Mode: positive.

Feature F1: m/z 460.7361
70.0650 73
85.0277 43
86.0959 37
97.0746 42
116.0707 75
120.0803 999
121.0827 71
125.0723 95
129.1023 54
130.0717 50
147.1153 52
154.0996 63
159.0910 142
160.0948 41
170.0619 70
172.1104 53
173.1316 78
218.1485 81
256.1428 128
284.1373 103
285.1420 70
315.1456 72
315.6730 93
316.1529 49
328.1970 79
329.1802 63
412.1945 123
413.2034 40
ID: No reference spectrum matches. No formula scored well. By mass alone: 173.1316 C13H17+, 159.0910 C10H11N2+, 129.1023 C6H13N2O+, 120.0803 C8H10N+, 116.0707 C5H10NO2+, 70.0650 C4H8N+. tR 195 s.

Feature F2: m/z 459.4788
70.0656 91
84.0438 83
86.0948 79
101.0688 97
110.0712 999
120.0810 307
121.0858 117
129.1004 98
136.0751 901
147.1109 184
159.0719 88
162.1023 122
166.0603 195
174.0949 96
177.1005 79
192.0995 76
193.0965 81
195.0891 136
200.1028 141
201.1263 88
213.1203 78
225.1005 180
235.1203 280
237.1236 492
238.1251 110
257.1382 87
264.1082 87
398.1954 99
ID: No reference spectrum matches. No formula scored well. By mass alone: 162.1023 C9H12N3+, 120.0810 C8H10N+, 110.0712 C5H8N3+, 84.0438 C4H6NO+, 70.0656 C4H8N+. tR 201 s.

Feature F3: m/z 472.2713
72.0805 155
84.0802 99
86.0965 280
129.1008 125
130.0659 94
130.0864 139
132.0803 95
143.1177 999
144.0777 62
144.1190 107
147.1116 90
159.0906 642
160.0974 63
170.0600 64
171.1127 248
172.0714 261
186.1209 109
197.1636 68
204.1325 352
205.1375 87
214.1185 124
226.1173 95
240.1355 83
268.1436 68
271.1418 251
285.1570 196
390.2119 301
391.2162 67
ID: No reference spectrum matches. No formula scored well. By mass alone: 172.0714 C6H10N3O3+, 171.1127 C8H15N2O2+, 143.1177 C7H15N2O+, 132.0803 C9H10N+, 130.0864 C6H12NO2+, 86.0965 C5H12N+, 84.0802 C5H10N+, 72.0805 C4H10N+. tR 209 s.

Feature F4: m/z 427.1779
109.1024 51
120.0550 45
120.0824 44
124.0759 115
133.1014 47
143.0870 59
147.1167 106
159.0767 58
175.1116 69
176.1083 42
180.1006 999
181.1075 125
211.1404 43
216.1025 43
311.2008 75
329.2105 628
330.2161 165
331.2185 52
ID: Composition C21H31O7S+; not identified further. A better scan would help confirm this. tR 211 s.

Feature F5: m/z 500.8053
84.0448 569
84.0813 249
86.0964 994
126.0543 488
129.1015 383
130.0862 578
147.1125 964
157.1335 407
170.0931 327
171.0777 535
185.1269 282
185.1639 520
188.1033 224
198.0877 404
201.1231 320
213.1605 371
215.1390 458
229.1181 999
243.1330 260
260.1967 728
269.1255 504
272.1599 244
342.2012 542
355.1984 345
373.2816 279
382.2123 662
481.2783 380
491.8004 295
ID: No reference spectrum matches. No formula scored well. By mass alone: 157.1335 C8H17N2O+, 147.1125 C6H15N2O2+, 130.0862 C6H12NO2+, 86.0964 C5H12N+, 84.0813 C5H10N+, 84.0448 C4H6NO+. tR 219 s.

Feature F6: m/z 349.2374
93.0691 93 C7H9+
107.0864 140
109.1005 89 C8H13+
119.0844 113 C9H11+
121.1000 139
131.0868 94
133.1020 101
143.0862 126 C11H11+
145.1012 185 C11H13+
147.1163 233 C11H15+
149.1325 322 C11H17+
155.0860 110 C12H11+
157.0999 230 C12H13+
159.1161 214 C12H15+
161.0956 251 C11H13O+
163.1116 101 C11H15O+
173.0945 171
175.1108 291 C12H15O+
187.1132 182
201.1292 89
253.1955 719 C19H25+ (C2H8O4 lost)
254.1980 146
271.0609 999
271.2053 502 C19H27O+ (C2H6O3 lost)
272.0634 120
295.2058 120 C21H27O+ (3 H2O lost)
313.2183 147
331.2282 233
ID: Likely formula C21H32O4 ([M+H]+, ion C21H33O4+). A better scan would help confirm this. tR 224 s.
Structure candidates for C21H32O4 [M+H]+, most likely first: 30% Alfadolone, CC12CC(=O)C3C(CCC4CC(O)CCC43C)C1CCC2C(=O)CO; 17% CC(=O)C1(O)CCC2C3CCC4CC(O)CCC4(C)C3C(=O)CC21C; 4% CC12CCC3C(CCC4=CC(=O)CC(O)C43C)C1CCC2C(O)CO; 3% CC(=O)C1CCC2C3CCC4CC(O)C(O)CC4(C)C3C(=O)CC12C; 46% other

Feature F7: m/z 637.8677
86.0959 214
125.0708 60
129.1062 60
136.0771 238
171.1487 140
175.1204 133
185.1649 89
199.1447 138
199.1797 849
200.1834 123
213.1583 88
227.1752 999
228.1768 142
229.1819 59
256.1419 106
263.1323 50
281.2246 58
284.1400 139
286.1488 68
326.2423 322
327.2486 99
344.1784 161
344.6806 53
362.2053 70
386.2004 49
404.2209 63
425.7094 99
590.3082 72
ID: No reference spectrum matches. No formula scored well. By mass alone: 125.0708 C6H9N2O+, 86.0959 C5H12N+. tR 228 s.

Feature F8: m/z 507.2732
85.0278 192 C4H5O2+
93.0678 48
95.0877 55
107.0879 47
111.0793 49 C7H11O+
119.0858 88 C9H11+
120.0674 47
121.0983 55
126.0224 376 C2H8NO3S+
129.1035 48
137.0961 166 C9H13O+
144.1001 155
175.1496 142
185.1316 189 C14H17+
193.1574 102 C13H21O+
203.1432 290 C14H19O+
220.1728 60 C11H26NOS+
221.1526 391 C14H21O2+
305.1766 47 C15H29O4S+
323.1879 65 C15H31O5S+
346.1670 158 C16H28NO5S+
381.2757 181 C21H37N2O4+
382.2597 908 C21H36NO5+
383.2633 149
448.1979 53 C20H34NO8S+ (C3H9N lost)
485.1515 57
505.2837 48
507.2733 999 C23H43N2O8S+ (precursor)
ID: Tentative composition C23H43N2O8S+. tR 235 s.

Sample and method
Sample origin: Acinonyx jubatus
Mass spectrometer: maXis
Preparation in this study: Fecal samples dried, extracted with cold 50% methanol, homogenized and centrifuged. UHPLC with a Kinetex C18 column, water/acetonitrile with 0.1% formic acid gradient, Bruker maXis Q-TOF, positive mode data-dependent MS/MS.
This injection: extract: 50% methanol; treatment: beef-only diet; material: feces; method: C18 UHPLC, maXis Q-TOF, positive mode
Title: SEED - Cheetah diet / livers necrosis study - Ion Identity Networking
Tags: cheetah, liver, diet, food, fecal
